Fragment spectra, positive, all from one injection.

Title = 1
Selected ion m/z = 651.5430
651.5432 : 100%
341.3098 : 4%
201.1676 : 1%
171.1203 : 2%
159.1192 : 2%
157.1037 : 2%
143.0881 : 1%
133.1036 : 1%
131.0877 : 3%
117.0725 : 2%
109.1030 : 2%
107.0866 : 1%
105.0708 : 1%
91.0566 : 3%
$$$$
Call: Not annotated. tR 758 s. Collision energy 15.

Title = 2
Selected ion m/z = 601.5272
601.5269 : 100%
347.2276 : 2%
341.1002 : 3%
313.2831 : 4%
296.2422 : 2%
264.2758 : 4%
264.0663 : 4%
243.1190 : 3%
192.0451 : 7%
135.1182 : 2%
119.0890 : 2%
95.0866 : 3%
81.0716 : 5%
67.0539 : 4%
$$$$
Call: No annotation. tR 756 s. Collision energy 15.

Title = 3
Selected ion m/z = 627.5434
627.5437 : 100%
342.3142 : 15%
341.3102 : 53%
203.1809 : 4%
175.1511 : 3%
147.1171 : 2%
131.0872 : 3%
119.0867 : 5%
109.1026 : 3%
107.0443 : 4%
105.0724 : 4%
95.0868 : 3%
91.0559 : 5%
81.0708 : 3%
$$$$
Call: Unknown. tR 755 s. Collision energy 15.

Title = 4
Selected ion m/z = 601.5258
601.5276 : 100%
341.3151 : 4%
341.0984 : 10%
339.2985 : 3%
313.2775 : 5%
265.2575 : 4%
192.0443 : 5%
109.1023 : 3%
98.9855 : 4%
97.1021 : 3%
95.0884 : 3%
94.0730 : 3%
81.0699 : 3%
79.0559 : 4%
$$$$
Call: Unassigned. tR 758 s. Collision energy 15.

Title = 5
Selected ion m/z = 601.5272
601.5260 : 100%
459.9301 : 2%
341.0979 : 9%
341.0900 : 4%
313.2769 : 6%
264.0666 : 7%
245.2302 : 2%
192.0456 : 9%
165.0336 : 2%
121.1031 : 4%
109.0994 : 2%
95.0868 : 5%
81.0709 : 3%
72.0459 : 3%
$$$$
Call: Not annotated. tR 757 s. Collision energy 15.

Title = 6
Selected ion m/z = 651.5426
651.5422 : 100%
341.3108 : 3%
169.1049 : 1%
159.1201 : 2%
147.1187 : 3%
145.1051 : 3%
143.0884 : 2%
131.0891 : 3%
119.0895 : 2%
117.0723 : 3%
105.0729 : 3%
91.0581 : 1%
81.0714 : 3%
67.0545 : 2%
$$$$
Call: Ion formula probably C42H76KO2+. Another ion of the same compound would help confirm this. tR 751 s. Collision energy 15.

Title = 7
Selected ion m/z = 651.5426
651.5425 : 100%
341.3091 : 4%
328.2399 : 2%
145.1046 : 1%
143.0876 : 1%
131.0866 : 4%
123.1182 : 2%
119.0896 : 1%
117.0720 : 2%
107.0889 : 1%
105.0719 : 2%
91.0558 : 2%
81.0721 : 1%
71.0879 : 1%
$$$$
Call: Ion formula probably C42H76KO2+. Another ion of the same compound would help confirm this. tR 748 s. Collision energy 15.

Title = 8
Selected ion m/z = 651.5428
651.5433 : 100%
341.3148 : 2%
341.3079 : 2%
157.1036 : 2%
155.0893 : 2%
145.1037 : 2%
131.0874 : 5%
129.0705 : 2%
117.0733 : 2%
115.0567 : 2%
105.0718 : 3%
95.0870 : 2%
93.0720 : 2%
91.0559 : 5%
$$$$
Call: Ion formula probably C42H76KO2+. Another ion of the same compound would help confirm this. tR 753 s. Collision energy 15.

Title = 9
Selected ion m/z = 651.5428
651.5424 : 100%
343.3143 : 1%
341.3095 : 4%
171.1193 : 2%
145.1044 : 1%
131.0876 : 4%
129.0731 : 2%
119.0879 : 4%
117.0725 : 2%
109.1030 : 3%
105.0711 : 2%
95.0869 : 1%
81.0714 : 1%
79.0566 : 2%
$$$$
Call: Ion formula probably C42H76KO2+. Another ion of the same compound would help confirm this. tR 752 s. Collision energy 15.

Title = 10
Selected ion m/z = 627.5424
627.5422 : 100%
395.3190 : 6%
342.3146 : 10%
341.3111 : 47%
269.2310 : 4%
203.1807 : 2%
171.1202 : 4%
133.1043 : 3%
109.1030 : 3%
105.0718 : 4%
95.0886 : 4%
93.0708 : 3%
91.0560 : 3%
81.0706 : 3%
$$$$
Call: No annotation. tR 750 s. Collision energy 15.

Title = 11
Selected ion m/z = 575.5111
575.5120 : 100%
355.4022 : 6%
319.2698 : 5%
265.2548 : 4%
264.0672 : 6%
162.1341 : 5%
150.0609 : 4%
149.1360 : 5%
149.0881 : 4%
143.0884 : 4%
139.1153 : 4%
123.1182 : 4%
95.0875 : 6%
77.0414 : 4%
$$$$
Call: Not annotated. tR 753 s. Collision energy 15.

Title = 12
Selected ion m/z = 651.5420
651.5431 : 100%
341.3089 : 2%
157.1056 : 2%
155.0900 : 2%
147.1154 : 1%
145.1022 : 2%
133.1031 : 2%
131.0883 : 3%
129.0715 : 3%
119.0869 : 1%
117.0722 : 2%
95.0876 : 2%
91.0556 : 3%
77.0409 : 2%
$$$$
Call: No confident match or formula. tR 754 s. Collision energy 15.

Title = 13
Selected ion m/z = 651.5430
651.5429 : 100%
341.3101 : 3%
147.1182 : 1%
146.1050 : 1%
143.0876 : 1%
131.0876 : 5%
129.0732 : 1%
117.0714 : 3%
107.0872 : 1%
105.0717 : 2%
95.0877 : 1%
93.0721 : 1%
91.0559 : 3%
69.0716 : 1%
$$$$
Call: Ion formula probably C42H76KO2+. Another ion of the same compound would help confirm this. tR 758 s. Collision energy 15.

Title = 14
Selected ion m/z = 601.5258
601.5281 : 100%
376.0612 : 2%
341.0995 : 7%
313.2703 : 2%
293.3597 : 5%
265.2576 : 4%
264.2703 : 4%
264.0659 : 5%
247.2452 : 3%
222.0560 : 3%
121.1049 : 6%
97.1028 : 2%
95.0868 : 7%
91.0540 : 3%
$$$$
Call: Unknown. tR 754 s. Collision energy 15.

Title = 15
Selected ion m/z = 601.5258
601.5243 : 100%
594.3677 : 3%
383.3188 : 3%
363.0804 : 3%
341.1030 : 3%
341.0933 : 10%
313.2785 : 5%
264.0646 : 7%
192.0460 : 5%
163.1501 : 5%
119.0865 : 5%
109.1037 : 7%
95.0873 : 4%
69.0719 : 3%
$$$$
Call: No confident match or formula. tR 759 s. Collision energy 15.

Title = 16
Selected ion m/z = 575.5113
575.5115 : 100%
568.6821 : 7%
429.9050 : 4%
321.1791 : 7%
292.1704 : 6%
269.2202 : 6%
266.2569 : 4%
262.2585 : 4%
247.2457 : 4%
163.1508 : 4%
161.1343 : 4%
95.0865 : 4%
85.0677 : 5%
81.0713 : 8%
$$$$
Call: Unassigned. tR 759 s. Collision energy 15.

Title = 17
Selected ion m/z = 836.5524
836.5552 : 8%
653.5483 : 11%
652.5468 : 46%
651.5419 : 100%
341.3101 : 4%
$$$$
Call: C46H79NO10P+; most likely C46H78NO10P as [M+H]+. No structure assigned. This scan alone may not settle the call. tR 748 s. Collision energy 15.

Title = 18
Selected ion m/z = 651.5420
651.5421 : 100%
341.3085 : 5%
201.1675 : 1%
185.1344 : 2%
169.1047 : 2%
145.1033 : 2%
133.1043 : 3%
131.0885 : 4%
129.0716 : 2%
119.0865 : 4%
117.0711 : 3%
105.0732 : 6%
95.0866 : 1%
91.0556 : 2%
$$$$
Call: Ion formula probably C42H76KO2+. Another ion of the same compound would help confirm this. tR 755 s. Collision energy 15.

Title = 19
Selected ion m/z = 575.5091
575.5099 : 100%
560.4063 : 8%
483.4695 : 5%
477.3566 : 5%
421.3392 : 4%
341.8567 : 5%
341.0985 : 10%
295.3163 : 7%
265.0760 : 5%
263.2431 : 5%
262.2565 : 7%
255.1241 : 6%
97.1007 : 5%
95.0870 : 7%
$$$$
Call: Unassigned. tR 748 s. Collision energy 15.

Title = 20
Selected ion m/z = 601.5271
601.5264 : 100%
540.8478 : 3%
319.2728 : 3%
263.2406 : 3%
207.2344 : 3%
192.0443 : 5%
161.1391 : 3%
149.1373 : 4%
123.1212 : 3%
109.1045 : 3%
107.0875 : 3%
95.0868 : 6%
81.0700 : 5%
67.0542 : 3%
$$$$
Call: No confident match or formula. tR 753 s. Collision energy 15.

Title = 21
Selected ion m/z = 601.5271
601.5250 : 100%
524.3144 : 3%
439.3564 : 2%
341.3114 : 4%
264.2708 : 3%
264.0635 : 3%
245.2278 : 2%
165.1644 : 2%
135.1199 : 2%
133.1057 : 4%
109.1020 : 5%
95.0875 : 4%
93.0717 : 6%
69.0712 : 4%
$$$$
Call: Unknown. tR 752 s. Collision energy 15.

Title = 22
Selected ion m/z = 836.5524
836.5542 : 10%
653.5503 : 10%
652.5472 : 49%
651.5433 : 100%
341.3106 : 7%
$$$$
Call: C46H79NO10P+; most likely C46H78NO10P as [M+H]+. No structure assigned. This scan alone may not settle the call. tR 751 s. Collision energy 15.

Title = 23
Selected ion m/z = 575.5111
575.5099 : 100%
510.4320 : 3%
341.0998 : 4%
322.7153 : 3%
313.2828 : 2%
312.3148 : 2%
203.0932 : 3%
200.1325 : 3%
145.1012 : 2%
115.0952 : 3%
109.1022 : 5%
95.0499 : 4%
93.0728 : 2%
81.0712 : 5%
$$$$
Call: No confident match or formula. tR 752 s. Collision energy 15.

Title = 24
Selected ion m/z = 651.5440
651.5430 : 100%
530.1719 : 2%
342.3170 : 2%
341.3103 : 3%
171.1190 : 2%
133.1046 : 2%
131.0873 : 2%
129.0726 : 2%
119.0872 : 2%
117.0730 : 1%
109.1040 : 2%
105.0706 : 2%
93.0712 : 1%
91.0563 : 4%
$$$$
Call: The ion is C42H76KO2+. Another ion of the same compound would help confirm this. tR 757 s. Collision energy 15.

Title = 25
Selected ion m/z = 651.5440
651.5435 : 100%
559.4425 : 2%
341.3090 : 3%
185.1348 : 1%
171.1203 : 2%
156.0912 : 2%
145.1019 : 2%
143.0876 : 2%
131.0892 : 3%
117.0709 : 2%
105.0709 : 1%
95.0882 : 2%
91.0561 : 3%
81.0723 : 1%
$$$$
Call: The ion is C42H76KO2+. Another ion of the same compound would help confirm this. tR 756 s. Collision energy 15.

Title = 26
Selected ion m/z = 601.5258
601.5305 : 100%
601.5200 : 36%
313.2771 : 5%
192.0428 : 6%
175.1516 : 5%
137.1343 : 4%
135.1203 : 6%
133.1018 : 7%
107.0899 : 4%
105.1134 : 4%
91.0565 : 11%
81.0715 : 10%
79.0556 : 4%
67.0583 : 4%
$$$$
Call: No confident match or formula. tR 751 s. Collision energy 15.

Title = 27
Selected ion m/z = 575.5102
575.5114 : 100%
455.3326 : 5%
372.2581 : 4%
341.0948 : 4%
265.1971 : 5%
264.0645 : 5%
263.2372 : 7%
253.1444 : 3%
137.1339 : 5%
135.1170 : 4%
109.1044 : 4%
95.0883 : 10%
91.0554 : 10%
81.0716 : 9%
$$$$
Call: Unassigned. tR 750 s. Collision energy 15.

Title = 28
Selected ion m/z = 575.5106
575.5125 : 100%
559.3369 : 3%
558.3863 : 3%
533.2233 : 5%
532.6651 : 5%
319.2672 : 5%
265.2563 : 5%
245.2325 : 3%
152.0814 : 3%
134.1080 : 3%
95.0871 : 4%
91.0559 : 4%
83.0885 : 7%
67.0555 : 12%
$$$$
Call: Unassigned. tR 757 s. Collision energy 15.

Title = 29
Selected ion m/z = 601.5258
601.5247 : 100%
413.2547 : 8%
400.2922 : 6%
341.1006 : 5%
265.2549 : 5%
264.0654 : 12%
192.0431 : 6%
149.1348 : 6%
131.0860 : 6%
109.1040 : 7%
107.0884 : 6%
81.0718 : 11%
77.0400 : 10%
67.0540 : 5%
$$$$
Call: Unassigned. tR 750 s. Collision energy 15.

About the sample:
Mass spectrometer: Waters SYNAPT G2-S
